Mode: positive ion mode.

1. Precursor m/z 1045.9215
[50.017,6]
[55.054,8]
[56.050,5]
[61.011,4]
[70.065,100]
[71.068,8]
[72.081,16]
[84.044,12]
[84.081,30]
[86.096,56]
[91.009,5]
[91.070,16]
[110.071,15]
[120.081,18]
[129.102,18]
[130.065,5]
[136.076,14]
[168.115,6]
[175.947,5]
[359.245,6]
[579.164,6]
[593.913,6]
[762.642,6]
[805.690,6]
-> Fragments with one fitting formula: 136.076 C8H10NO+, 130.065 C9H8N+, 129.102 C6H13N2O+, 120.081 C8H10N+, 110.071 C5H8N3+, 86.096 C5H12N+, 84.081 C5H10N+, 84.044 C4H6NO+, 72.081 C4H10N+, 70.065 C4H8N+, 55.054 C4H7+. RT = 310 s

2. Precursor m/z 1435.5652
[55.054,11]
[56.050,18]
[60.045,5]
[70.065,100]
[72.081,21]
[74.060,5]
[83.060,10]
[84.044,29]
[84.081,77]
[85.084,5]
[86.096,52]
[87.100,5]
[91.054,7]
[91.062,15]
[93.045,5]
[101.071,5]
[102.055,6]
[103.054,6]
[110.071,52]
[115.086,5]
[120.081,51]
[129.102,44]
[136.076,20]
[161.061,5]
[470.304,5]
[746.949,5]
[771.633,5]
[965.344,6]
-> Fragments with one fitting formula: 129.102 C6H13N2O+, 120.081 C8H10N+, 110.071 C5H8N3+, 103.054 C8H7+, 102.055 C4H8NO2+, 101.071 C4H9N2O+, 93.045 C5H5N2+, 91.054 C7H7+, 86.096 C5H12N+, 84.081 C5H10N+, 84.044 C4H6NO+, 83.060 C4H7N2+, 72.081 C4H10N+, 70.065 C4H8N+, 60.045 C2H6NO+, 56.050 C3H6N+, 55.054 C4H7+. RT = 309 s

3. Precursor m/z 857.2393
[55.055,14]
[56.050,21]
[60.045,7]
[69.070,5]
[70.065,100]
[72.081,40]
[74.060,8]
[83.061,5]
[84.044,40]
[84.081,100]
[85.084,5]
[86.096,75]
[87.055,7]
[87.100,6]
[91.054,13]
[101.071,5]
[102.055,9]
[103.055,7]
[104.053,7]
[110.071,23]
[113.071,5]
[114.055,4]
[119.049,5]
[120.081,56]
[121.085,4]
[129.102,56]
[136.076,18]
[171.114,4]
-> Fragments with one fitting formula: 136.076 C8H10NO+, 129.102 C6H13N2O+, 120.081 C8H10N+, 110.071 C5H8N3+, 103.055 C8H7+, 102.055 C4H8NO2+, 91.054 C7H7+, 87.055 C3H7N2O+, 86.096 C5H12N+, 84.081 C5H10N+, 84.044 C4H6NO+, 83.061 C4H7N2+, 74.060 C3H8NO+, 72.081 C4H10N+, 70.065 C4H8N+, 69.070 C5H9+, 60.045 C2H6NO+, 56.050 C3H6N+, 55.055 C4H7+. RT = 309 s

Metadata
Organism or sample type: Mus musculus
MS platform: Q Exactive
Study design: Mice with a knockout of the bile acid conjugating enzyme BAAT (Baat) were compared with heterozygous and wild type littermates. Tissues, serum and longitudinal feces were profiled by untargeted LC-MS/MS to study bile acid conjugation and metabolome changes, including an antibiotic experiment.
Material: kidney
Genotype: Baat knockout
Extract: 70% methanol
Study: BAAT knockout mouse metabolome
Keywords: Mouse, bile acid, BAAT
Accession: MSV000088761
